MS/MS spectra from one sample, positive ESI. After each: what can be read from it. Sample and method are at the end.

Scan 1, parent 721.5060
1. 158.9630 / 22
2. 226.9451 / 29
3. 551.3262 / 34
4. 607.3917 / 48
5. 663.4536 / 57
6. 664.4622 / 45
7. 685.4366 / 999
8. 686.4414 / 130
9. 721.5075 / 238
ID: Tentative composition C44H70N2O4P+. Another ion of the same compound would help confirm this. Much of the strong signal is not assigned to this ion. Retention time: 10.3 min.

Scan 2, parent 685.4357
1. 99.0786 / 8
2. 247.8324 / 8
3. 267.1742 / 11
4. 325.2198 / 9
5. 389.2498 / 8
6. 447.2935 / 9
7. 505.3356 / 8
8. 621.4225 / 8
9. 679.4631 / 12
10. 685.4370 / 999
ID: Tentative composition C42H63NaO4P+. Another ion of the same compound would help confirm this. Retention time: 10.3 min.

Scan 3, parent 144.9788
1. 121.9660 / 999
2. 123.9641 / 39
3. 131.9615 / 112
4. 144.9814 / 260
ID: Reads as inorganic or metal-containing ion. This scan alone may not settle the call. Confidence 0.69. Retention time: 10.3 min.

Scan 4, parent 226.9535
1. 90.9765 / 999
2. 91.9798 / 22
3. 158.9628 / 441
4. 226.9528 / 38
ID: Likely salt cluster ion: C3HO4F3Na3+. Confidence 0.97. Retention time: 10.4 min.

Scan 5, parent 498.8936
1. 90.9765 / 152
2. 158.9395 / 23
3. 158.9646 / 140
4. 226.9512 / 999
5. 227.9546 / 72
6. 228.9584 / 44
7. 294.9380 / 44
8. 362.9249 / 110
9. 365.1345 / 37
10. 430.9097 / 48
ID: Reads as inorganic or metal-containing ion. Confidence 0.80. Retention time: 10.4 min.

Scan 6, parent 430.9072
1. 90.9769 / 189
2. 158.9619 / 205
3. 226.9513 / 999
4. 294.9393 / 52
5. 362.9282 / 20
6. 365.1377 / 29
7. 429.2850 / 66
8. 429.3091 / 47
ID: Reads as inorganic or metal-containing ion. Confidence 0.80. Retention time: 10.4 min.

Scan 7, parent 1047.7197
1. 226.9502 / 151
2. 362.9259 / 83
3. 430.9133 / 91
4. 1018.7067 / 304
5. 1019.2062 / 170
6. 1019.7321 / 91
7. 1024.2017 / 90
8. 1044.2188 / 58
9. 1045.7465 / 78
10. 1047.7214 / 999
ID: No annotation. Retention time: 10.4 min.

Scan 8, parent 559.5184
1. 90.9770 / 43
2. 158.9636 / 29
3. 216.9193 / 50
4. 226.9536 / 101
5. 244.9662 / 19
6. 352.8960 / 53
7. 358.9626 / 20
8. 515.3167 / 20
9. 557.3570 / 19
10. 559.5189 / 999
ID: The ion is C34H68N2NaO2+. Another ion of the same compound would help confirm this. Retention time: 10.4 min.

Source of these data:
Sample origin: Homo sapiens
Instrument: maXis
Run details: material: feces
Data set: Danone fermentation study
